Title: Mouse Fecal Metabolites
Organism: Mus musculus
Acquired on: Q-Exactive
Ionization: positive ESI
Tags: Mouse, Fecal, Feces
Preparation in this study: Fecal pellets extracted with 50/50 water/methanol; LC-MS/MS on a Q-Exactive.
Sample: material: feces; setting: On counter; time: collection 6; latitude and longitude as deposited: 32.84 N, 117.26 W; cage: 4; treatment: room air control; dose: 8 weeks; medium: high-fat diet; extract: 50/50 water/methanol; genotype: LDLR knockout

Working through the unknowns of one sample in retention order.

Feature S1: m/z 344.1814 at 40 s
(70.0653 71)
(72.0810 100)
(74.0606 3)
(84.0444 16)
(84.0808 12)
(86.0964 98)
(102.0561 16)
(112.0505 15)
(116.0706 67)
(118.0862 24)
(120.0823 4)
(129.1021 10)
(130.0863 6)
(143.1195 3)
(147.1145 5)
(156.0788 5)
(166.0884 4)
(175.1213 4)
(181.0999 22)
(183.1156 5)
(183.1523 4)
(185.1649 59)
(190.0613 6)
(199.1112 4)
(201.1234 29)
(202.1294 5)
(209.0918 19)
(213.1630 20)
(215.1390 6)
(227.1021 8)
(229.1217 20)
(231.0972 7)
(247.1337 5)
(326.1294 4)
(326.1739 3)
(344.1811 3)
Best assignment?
Tentatively Leu-Asp-Pro, CC(C)CC(N)C(=O)NC(CC(=O)O)C(=O)N1CCCC1C(=O)O or a related isomer (C15H25N3O6, [M+H]+). Confidence 0.51.
Peak formulas, by exact mass: 344.1811: C15H26N3O6+ (precursor) | 231.0972: C9H15N2O5+ | 229.1217: C13H15N3O+• | 227.1021: C10H15N2O4+ | 215.1390: C10H19N2O3+ | 209.0918: C10H13N2O3+ | 201.1234: C9H17N2O3+ | 199.1112: C14H15O+ | 185.1649: C10H21N2O+ | 130.0863: C6H12NO2+ | 129.1021: C6H13N2O+ | 118.0862: C5H12NO2+ | 116.0706: C5H10NO2+ | 112.0505: C4H6N3O+ | 86.0964: C5H12N+ | 84.0808: C5H10N+ | 84.0444: C4H6NO+ | 72.0810: C4H10N+ | 70.0653: C4H8N+
Possible structures for C15H25N3O6 [M+H]+ (probability): 0.17 Leu-Asp-Pro, CC(C)CC(N)C(=O)NC(CC(=O)O)C(=O)N1CCCC1C(=O)O | 0.08 Ile-Asp-Pro, CCC(C)C(N)C(=O)NC(CC(=O)O)C(=O)N1CCCC1C(=O)O | 0.75 none of these

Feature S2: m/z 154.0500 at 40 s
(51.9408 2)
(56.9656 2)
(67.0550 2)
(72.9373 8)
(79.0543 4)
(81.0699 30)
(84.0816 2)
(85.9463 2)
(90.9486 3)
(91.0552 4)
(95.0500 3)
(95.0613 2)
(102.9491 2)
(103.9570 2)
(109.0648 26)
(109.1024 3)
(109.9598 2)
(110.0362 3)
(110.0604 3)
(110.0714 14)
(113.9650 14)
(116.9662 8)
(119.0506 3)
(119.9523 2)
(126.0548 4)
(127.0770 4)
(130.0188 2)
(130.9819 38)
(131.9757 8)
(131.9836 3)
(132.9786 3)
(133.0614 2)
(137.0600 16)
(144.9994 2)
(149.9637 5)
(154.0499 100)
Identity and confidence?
Ion formula probably C7H8NO3+. This spectrum alone may not be enough to confirm it. Much of the strong signal is not assigned to this ion.

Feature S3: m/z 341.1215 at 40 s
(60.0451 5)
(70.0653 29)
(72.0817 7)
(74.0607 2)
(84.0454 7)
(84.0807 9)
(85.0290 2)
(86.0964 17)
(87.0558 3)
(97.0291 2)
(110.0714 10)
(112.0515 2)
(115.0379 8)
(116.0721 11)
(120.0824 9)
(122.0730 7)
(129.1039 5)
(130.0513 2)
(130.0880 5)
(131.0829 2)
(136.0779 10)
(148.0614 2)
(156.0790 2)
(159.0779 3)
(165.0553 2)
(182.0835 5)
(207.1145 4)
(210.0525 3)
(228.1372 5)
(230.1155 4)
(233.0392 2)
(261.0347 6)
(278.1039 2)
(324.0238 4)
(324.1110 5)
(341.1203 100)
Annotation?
Fragments with one fitting formula: 97.0291 C5H5O2+, 87.0558 C3H7N2O+, 86.0964 C5H12N+, 85.0290 C4H5O2+, 84.0807 C5H10N+, 84.0454 C4H6NO+, 74.0607 C3H8NO+, 72.0817 C4H10N+, 70.0653 C4H8N+, 60.0451 C2H6NO+.

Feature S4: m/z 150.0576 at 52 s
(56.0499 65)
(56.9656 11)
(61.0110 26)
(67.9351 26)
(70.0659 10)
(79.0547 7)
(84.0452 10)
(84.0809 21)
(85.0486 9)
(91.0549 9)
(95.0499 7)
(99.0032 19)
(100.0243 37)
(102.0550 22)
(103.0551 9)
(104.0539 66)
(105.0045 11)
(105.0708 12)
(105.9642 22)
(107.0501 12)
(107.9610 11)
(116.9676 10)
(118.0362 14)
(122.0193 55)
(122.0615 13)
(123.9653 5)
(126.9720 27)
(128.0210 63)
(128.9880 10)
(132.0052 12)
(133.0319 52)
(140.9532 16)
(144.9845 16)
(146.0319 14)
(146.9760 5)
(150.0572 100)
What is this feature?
The ion is C5H12NO2S+. This scan alone may not settle the call.

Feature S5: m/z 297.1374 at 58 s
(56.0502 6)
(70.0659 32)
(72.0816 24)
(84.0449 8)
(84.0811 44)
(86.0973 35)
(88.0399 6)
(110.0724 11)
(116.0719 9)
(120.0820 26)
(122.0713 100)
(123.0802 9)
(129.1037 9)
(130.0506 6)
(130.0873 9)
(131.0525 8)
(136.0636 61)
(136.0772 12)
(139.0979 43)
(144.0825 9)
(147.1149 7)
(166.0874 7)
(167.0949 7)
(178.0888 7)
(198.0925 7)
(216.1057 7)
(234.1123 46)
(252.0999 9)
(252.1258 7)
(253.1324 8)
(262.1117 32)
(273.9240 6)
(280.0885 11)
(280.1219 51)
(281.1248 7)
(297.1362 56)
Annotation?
Fragments with one fitting formula: 88.0399 C3H6NO2+, 86.0973 C5H12N+, 84.0811 C5H10N+, 84.0449 C4H6NO+, 72.0816 C4H10N+, 70.0659 C4H8N+, 56.0502 C3H6N+.

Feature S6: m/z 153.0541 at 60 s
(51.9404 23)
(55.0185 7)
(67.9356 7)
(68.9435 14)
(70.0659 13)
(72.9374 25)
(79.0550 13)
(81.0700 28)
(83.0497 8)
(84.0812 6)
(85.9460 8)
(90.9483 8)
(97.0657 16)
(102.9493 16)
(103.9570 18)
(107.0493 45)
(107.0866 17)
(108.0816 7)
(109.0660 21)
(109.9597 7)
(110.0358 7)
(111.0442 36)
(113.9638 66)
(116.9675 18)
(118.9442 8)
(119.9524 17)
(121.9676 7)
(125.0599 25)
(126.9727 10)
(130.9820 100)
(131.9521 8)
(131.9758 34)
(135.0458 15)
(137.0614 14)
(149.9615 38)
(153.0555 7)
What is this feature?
Neutral losses: CO to 125.0599, C2H2O to 111.0442, CH2O2 to 107.0493. Fragments with one fitting formula: 125.0599 C7H9O2+, 111.0442 C6H7O2+, 97.0657 C6H9O+, 83.0497 C5H7O+, 81.0700 C6H9+, 79.0550 C6H7+, 55.0185 C3H3O+.

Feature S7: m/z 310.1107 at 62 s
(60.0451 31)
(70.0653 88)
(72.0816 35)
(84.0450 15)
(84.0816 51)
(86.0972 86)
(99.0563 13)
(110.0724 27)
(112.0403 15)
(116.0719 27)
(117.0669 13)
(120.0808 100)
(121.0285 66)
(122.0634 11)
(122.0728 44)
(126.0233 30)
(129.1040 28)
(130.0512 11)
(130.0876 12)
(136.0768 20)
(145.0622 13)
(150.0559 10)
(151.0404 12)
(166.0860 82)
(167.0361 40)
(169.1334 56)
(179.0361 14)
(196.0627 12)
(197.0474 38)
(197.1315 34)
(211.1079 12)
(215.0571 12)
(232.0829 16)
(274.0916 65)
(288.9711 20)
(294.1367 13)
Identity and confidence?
Likely N-acetylneuraminate, CC(=O)NC1C(O)CC(O)(C(=O)O)OC1C(O)C(O)CO or a close isomer (C11H19NO9, [M+H]+). Class: Organooxygen compounds. Confidence 0.83.
Peak formulas, by exact mass: 274.0916: C11H16NO7+ (2 H2O lost) | 232.0829: C9H14NO6+ (C2H6O3 lost) | 166.0860: C9H12NO2+ | 150.0559: C8H8NO2+ | 122.0728: C8H10O+• | 121.0285: C7H5O2+ | 120.0808: C8H10N+ | 86.0972: C5H12N+ | 84.0816: C5H10N+ | 84.0450: C4H6NO+ | 72.0816: C4H10N+ | 70.0653: C4H8N+ | 60.0451: C2H6NO+
Possible structures for C11H19NO9 [M+H]+ (probability): 0.42 N-acetylneuraminate, CC(=O)NC1C(O)CC(O)(C(=O)O)OC1C(O)C(O)CO | 0.17 Aceneuramic acid, CC(=O)NC(C(O)CC(=O)C(=O)O)C(O)C(O)C(O)CO | 0.08 CC(=O)NC(C(O)C(O)CO)C1OC(O)(C(=O)O)CC1O | 0.07 CC(=O)NC1C(O)CC2(OC1C(O)C(O)CO)OC2(O)O | 0.04 CC(=O)NC1C(C(=O)O)OC(C(O)C(O)CO)C(O)C1O | 0.22 none of these

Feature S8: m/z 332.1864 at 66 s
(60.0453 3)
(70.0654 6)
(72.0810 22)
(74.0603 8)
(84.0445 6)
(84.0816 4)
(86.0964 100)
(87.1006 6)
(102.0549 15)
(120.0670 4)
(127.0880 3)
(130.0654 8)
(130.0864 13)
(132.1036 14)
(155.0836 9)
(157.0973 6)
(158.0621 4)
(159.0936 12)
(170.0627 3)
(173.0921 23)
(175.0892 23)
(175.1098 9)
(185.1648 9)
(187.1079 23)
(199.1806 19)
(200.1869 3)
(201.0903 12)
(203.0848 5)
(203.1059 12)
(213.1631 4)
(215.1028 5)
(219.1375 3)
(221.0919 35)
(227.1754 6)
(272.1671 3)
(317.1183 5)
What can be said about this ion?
Fragments with one fitting formula: 130.0654 C9H8N+, 102.0549 C4H8NO2+, 86.0964 C5H12N+, 84.0445 C4H6NO+, 74.0603 C3H8NO+, 72.0810 C4H10N+, 70.0654 C4H8N+.

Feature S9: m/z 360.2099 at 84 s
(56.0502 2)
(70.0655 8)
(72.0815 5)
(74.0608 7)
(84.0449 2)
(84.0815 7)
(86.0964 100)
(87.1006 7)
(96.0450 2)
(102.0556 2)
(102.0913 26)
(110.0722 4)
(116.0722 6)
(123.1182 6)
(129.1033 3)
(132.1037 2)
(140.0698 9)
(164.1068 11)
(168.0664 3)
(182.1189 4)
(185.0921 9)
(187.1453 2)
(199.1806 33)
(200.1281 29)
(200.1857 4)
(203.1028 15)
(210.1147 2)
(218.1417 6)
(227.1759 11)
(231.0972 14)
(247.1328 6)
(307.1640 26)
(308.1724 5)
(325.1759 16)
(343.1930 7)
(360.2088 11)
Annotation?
Tentatively Leu-Leu-Asp, CC(C)CC(N)C(=O)NC(CC(C)C)C(=O)NC(CC(=O)O)C(=O)O or a related isomer (C16H29N3O6, [M+H]+). Confidence 0.51.
Peak formulas, by exact mass: 360.2088: C16H30N3O6+ (precursor) | 325.1759: C16H25N2O5+ (H2O + NH3 lost) | 307.1640: C16H23N2O4+ (2 H2O + NH3 lost) | 247.1328: C15H19O3+ | 231.0972: C9H15N2O5+ | 227.1759: C12H23N2O2+ | 203.1028: C8H15N2O4+ | 200.1281: C10H18NO3+ | 199.1806: C11H23N2O+ | 185.0921: C8H13N2O3+ | 164.1068: C10H14NO+ | 140.0698: C7H10NO2+ | 102.0913: C5H12NO+ | 86.0964: C5H12N+ | 84.0815: C5H10N+ | 74.0608: C3H8NO+ | 72.0815: C4H10N+ | 70.0655: C4H8N+
Possible structures for C16H29N3O6 [M+H]+ (probability): 0.30 Leu-Leu-Asp, CC(C)CC(N)C(=O)NC(CC(C)C)C(=O)NC(CC(=O)O)C(=O)O | 0.07 Leu-Ile-Asp, CCC(C)C(NC(=O)C(N)CC(C)C)C(=O)NC(CC(=O)O)C(=O)O | 0.05 Ile-Leu-Asp, CCC(C)C(N)C(=O)NC(CC(C)C)C(=O)NC(CC(=O)O)C(=O)O | 0.05 Ile-Ile-Asp, CCC(C)C(N)C(=O)NC(C(=O)NC(CC(=O)O)C(=O)O)C(C)CC | 0.53 none of these

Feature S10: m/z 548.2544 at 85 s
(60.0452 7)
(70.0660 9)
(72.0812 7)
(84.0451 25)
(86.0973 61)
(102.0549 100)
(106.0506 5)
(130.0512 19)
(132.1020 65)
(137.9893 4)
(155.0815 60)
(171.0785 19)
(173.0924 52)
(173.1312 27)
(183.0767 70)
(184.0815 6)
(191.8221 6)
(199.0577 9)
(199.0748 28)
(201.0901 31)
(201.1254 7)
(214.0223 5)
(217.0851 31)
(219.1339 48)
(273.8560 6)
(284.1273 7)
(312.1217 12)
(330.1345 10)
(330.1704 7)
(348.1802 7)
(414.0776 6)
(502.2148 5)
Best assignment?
Ion C22H38N5O11+, likely [M+H]+ of C22H37N5O11; structure open. Confidence 0.90.
Peak formulas, by exact mass: 502.2148: C20H32N5O10+ (C2H6O lost) | 348.1802: C19H26NO5+ | 330.1704: C19H24NO4+ | 312.1217: C15H20O7+• | 284.1273: C17H18NO3+ | 219.1339: C9H19N2O4+ | 217.0851: C13H13O3+ | 201.0901: C13H13O2+ | 199.0748: C13H11O2+ | 183.0767: C8H11N2O3+ | 173.0924: C7H13N2O3+ | 171.0785: C10H9N3+• | 155.0815: C7H11N2O2+ | 132.1020: C6H14NO2+ | 106.0506: C3H8NO3+ | 102.0549: C4H8NO2+ | 86.0973: C5H12N+ | 84.0451: C4H6NO+ | 72.0812: C4H10N+ | 70.0660: C4H8N+ | 60.0452: C2H6NO+

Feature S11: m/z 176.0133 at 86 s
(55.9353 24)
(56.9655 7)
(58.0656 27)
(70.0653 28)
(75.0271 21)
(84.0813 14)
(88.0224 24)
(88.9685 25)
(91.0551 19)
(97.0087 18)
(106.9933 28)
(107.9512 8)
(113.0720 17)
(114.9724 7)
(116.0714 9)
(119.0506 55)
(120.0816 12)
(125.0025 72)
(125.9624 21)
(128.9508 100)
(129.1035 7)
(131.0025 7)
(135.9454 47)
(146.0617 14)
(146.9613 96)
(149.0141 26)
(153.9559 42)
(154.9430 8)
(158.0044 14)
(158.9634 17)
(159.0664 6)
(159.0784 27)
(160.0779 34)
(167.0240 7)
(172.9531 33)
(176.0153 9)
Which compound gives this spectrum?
Reads as metal adduct ion. Confidence 0.62.

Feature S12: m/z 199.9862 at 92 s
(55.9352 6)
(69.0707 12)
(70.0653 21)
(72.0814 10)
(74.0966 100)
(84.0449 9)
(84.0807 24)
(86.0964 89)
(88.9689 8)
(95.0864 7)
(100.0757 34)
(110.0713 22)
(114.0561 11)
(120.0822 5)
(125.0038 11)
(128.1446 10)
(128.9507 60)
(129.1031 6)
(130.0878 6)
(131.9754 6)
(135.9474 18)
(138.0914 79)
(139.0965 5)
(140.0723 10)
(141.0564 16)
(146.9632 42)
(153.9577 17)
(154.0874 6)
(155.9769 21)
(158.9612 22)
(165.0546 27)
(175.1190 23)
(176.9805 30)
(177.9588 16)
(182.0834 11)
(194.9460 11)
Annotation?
Reads as inorganic or metal-containing ion. This scan alone may not settle the call. Confidence 0.78.

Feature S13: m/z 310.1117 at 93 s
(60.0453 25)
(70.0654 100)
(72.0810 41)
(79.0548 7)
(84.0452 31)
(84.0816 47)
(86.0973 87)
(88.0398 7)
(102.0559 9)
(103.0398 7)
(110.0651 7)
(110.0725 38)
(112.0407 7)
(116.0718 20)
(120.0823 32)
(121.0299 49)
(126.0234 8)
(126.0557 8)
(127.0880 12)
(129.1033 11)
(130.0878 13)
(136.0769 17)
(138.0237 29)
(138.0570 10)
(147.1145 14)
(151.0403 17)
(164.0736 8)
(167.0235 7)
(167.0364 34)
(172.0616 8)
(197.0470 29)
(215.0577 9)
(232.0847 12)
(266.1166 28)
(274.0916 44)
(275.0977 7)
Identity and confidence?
Ion C11H20NO9+, likely [M+H]+ of C11H19NO9; structure open. This scan alone may not settle the call. Confidence 0.90.
Peak formulas, by exact mass: 274.0916: C11H16NO7+ (2 H2O lost) | 126.0557: C6H8NO2+ | 103.0398: C4H7O3+ | 102.0559: C4H8NO2+ | 88.0398: C3H6NO2+ | 86.0973: C5H12N+ | 84.0816: C5H10N+ | 84.0452: C4H6NO+ | 79.0548: C6H7+ | 72.0810: C4H10N+ | 70.0654: C4H8N+ | 60.0453: C2H6NO+
Possible structures for C11H19NO9 [M+H]+ (probability): 0.25 N-acetylneuraminate, CC(=O)NC1C(O)CC(O)(C(=O)O)OC1C(O)C(O)CO | 0.10 Aceneuramic acid, CC(=O)NC(C(O)CC(=O)C(=O)O)C(O)C(O)C(O)CO | 0.05 CC(=O)NC1C(O)CC2(OC1C(O)C(O)CO)OC2(O)O | 0.04 CC(=O)NC(C(O)C(O)CO)C1OC(O)(C(=O)O)CC1O | 0.03 CC(=O)NC1C(C(=O)O)OC(C(O)C(O)CO)C(O)C1O | 0.53 none of these

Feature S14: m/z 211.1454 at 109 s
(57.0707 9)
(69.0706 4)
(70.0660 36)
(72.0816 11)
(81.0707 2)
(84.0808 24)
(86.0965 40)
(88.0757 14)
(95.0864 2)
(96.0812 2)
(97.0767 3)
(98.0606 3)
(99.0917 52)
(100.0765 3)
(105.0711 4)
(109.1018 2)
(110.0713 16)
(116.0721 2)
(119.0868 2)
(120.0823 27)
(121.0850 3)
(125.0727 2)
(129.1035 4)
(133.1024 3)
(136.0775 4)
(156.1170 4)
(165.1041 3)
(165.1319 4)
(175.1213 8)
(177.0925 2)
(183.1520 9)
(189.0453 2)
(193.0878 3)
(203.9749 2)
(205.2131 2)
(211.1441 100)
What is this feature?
Ion C11H19N2O2+, likely [M+H]+ of C11H18N2O2; structure open. Confidence 0.72.
Peak formulas, by exact mass: 211.1441: C11H19N2O2+ (precursor) | 100.0765: C5H10NO+ | 99.0917: C5H11N2+ | 98.0606: C5H8NO+ | 97.0767: C5H9N2+ | 96.0812: C6H10N+ | 95.0864: C7H11+ | 88.0757: C4H10NO+ | 86.0965: C5H12N+ | 84.0808: C5H10N+ | 81.0707: C6H9+ | 72.0816: C4H10N+ | 70.0660: C4H8N+ | 69.0706: C5H9+ | 57.0707: C4H9+

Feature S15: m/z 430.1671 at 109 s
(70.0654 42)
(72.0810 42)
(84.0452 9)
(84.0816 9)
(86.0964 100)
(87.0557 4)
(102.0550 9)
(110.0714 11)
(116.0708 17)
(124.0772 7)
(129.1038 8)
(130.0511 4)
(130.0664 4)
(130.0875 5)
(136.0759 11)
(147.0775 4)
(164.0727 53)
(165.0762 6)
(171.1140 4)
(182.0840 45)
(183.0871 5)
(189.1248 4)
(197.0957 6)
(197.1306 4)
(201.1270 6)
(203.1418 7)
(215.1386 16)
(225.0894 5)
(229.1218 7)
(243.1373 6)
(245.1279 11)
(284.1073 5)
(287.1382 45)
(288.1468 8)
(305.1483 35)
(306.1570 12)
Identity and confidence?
Fragments with one fitting formula: 136.0759 C8H10NO+, 116.0708 C5H10NO2+, 102.0550 C4H8NO2+, 86.0964 C5H12N+, 84.0816 C5H10N+, 84.0452 C4H6NO+, 72.0810 C4H10N+, 70.0654 C4H8N+.

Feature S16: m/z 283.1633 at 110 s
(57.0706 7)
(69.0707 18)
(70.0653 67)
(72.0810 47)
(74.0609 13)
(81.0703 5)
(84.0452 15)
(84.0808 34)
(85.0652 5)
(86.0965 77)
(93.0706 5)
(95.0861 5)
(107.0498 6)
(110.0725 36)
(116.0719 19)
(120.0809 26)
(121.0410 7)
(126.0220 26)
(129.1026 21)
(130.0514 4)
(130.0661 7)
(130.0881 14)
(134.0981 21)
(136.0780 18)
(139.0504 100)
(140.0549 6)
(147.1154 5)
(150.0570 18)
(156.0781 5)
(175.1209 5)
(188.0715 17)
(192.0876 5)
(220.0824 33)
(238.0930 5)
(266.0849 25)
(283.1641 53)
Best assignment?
Ion formula probably C14H23N2O4+. Another ion of the same compound would help confirm this. Confidence 0.74.
Peak formulas, by exact mass: 283.1641: C14H23N2O4+ (precursor) | 188.0715: C11H10NO2+ (C3H13NO2 lost) | 139.0504: C6H7N2O2+ | 130.0661: C9H8N+ | 129.1026: C6H13N2O+ | 120.0809: C8H10N+ | 107.0498: C7H7O+ | 95.0861: C7H11+ | 93.0706: C7H9+ | 86.0965: C5H12N+ | 85.0652: C5H9O+ | 84.0808: C5H10N+ | 84.0452: C4H6NO+ | 81.0703: C6H9+ | 74.0609: C3H8NO+ | 72.0810: C4H10N+ | 70.0653: C4H8N+ | 69.0707: C5H9+ | 57.0706: C4H9+
